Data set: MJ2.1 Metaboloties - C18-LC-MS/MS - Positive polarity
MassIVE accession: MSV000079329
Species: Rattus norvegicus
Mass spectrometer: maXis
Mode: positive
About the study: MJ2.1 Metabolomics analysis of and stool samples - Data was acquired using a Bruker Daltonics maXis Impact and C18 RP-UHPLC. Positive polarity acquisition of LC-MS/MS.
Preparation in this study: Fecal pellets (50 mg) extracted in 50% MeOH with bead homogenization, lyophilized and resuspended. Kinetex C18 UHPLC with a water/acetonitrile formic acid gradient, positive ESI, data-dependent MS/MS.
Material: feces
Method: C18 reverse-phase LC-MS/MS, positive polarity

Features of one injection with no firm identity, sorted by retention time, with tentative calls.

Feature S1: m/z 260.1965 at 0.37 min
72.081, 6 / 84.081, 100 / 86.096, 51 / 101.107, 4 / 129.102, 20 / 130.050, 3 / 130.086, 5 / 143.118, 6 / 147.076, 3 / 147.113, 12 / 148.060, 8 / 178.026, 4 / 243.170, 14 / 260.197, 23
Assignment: [M+H]+ of C12H25N3O3; a weak lead is H-Lys-Leu-OH, CC(C)CC(NC(=O)C(N)CCCCN)C(=O)O or something close to it. Confidence 0.55.
Annotated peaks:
72.081 C4H10N+ (C8H16N2O3 lost)
84.081 C5H10N+ (C7H16N2O3 lost)
86.096 C5H12N+ (C7H14N2O3 lost)
101.107 C5H13N2+ (C7H13NO3 lost)
129.102 C6H13N2O+ (C6H13NO2 lost)
130.086 C6H12NO2+ (C6H14N2O lost)
143.118 C7H15N2O+ (C5H11NO2 lost)
147.113 C6H15N2O2+ (C6H11NO lost)
243.170 C12H23N2O3+ (NH3 lost)
260.197 precursor
Ranked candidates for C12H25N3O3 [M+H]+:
H-Lys-Leu-OH, CC(C)CC(NC(=O)C(N)CCCCN)C(=O)O 0.55
Lysyl-Isoleucine, CCC(C)C(NC(=O)C(N)CCCCN)C(=O)O 0.04
other 0.41

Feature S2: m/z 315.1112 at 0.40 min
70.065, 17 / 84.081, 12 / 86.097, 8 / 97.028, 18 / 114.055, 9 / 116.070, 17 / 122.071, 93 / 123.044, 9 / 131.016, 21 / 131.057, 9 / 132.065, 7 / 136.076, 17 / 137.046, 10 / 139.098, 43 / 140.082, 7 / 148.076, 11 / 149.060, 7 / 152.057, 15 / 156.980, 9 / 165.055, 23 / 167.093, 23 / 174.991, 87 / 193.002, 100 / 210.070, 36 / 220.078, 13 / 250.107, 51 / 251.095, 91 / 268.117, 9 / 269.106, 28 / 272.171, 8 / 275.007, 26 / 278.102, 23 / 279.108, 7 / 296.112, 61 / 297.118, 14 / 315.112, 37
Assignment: Likely metal adduct ion. Confidence 0.55.

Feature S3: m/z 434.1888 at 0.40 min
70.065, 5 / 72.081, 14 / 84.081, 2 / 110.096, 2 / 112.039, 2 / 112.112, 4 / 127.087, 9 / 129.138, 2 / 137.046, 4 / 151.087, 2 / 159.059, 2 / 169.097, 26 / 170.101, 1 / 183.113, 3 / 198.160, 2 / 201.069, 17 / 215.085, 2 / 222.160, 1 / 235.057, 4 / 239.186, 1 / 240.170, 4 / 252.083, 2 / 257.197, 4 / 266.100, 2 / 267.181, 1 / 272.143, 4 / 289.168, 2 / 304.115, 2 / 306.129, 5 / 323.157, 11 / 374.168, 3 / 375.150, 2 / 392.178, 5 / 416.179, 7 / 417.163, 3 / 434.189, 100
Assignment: Likely formula C17H31N5O4S2 ([M+H]+, ion C17H32N5O4S2+). Confidence 0.87.
Annotated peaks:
70.065 C4H8N+
72.081 C4H10N+
84.081 C5H10N+
110.096 C7H12N+
112.039 C5H6NO2+
112.112 C7H14N+
127.087 C6H11N2O+
129.138 C7H17N2+
151.087 C8H11N2O+
159.059 C6H11N2OS+
169.097 C8H13N2O2+
183.113 C9H15N2O2+
198.160 C10H20N3O+
222.160 C12H20N3O+
239.186 C12H23N4O+ (C5H9NO3S2 lost)
240.170 C12H22N3O2+ (C5H10N2O2S2 lost)
252.083 C8H18N3O2S2+ (C9H14N2O2 lost)
257.197 C12H25N4O2+ (C5H7NO2S2 lost)
266.100 C9H20N3O2S2+ (C8H12N2O2 lost)
267.181 C13H23N4O2+ (C4H9NO2S2 lost)
272.143 C12H22N3O2S+ (C5H10N2O2S lost)
304.115 C12H22N3O2S2+ (C5H10N2O2 lost)
306.129 C12H24N3O2S2+ (C5H8N2O2 lost)
323.157 C12H27N4O2S2+ (C5H5NO2 lost)
374.168 C15H28N5O2S2+ (C2H4O2 lost)
392.178 C15H30N5O3S2+ (C2H2O lost)
416.179 C17H30N5O3S2+ (H2O lost)
417.163 C17H29N4O4S2+ (NH3 lost)
434.189 precursor

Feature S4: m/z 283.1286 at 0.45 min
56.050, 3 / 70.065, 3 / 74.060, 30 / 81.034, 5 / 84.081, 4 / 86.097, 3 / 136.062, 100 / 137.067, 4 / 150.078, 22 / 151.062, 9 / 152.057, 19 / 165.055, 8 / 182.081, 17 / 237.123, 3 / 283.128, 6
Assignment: The ion is C13H19N2O5+.

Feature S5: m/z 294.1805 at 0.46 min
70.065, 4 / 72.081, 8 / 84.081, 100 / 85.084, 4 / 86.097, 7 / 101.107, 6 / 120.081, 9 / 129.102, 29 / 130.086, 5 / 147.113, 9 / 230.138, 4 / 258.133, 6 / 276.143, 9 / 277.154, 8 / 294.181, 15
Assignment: [M+H]+ of C15H23N3O3; a weak lead is Lysylphenylalanine, NCCCCC(N)C(=O)NC(Cc1ccccc1)C(=O)O or something close to it. Confidence 0.56.
Annotated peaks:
72.081 C4H10N+
84.081 C5H10N+
86.097 C5H12N+
101.107 C5H13N2+ (C10H11NO3 lost)
120.081 C8H10N+ (C7H14N2O3 lost)
129.102 C6H13N2O+ (C9H11NO2 lost)
130.086 C6H12NO2+ (C9H12N2O lost)
147.113 C6H15N2O2+ (C9H9NO lost)
277.154 C15H21N2O3+ (NH3 lost)
294.181 precursor
Ranked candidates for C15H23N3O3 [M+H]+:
Lysylphenylalanine, NCCCCC(N)C(=O)NC(Cc1ccccc1)C(=O)O 0.56
phenylalanyllysine, NCCCCC(NC(=O)C(N)Cc1ccccc1)C(=O)O 0.06
other 0.38

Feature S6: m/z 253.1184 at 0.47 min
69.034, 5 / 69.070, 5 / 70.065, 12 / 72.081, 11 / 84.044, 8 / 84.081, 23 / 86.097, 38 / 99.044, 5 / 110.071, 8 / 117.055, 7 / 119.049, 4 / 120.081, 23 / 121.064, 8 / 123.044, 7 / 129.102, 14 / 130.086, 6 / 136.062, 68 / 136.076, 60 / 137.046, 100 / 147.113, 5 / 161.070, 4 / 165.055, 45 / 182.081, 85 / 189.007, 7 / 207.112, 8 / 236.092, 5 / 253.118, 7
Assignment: Likely formula C12H16N2O4 ([M+H]+, ion C12H17N2O4+). Confidence 0.96.
Annotated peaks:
69.034 C4H5O+ (C8H12N2O3 lost)
69.070 C5H9+ (C7H8N2O4 lost)
70.065 C4H8N+ (C8H9NO4 lost)
72.081 C4H10N+ (C8H7NO4 lost)
84.044 C4H6NO+ (C8H11NO3 lost)
84.081 C5H10N+ (C7H7NO4 lost)
86.097 C5H12N+ (C7H5NO4 lost)
99.044 C5H7O2+ (C7H10N2O2 lost)
117.055 C5H9O3+ (C7H8N2O lost)
119.049 C8H7O+ (C4H10N2O3 lost)
120.081 C8H10N+ (C4H7NO4 lost)
121.064 C8H9O+ (C4H8N2O3 lost)
123.044 C7H7O2+ (C5H10N2O2 lost)
129.102 C6H13N2O+ (C6H4O3 lost)
130.086 C6H12NO2+ (C6H5NO2 lost)
136.076 C8H10NO+ (C4H7NO3 lost)
161.070 C9H9N2O+ (C3H8O3 lost)
165.055 C9H9O3+ (C3H8N2O lost)
182.081 C9H12NO3+ (C3H5NO lost)
207.112 C11H15N2O2+ (CH2O2 lost)
236.092 C12H14NO4+ (NH3 lost)
253.118 precursor
Ranked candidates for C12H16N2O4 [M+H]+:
CC(N)C(=O)NC(Cc1ccc(O)cc1)C(=O)O 0.45
H-Beta-Ala-Tyr-OH, NCCC(=O)NC(Cc1ccc(O)cc1)C(=O)O 0.10
CNCC(=O)NC(Cc1ccc(O)cc1)C(=O)O 0.04
other 0.41

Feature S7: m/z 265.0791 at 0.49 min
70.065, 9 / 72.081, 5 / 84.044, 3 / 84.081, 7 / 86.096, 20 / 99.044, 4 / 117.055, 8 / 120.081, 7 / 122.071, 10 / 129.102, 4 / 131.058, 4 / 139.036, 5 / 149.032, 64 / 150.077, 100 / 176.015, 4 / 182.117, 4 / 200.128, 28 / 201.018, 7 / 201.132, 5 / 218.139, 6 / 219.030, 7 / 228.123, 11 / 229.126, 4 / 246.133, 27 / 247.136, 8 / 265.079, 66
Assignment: The ion is C10H14N2NaO5+.

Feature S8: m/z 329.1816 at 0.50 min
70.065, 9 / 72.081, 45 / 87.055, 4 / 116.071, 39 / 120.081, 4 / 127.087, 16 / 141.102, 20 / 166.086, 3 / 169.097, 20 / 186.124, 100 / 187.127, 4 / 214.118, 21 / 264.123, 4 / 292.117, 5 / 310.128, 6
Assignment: [M+H]+ of C14H24N4O5; a weak lead is Asn-Val-Pro, CC(C)C(NC(=O)C(N)CC(N)=O)C(=O)N1CCCC1C(=O)O or something close to it. Confidence 0.61.
Annotated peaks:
70.065 C4H8N+
72.081 C4H10N+
116.071 C5H10NO2+
120.081 C8H10N+
127.087 C6H11N2O+
141.102 C7H13N2O+ (C7H12N2O4 lost)
169.097 C8H13N2O2+ (C6H12N2O3 lost)
186.124 C8H16N3O2+ (C6H9NO3 lost)
214.118 C9H16N3O3+ (C5H9NO2 lost)
Ranked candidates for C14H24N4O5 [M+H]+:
Asn-Val-Pro, CC(C)C(NC(=O)C(N)CC(N)=O)C(=O)N1CCCC1C(=O)O 0.61
other 0.39
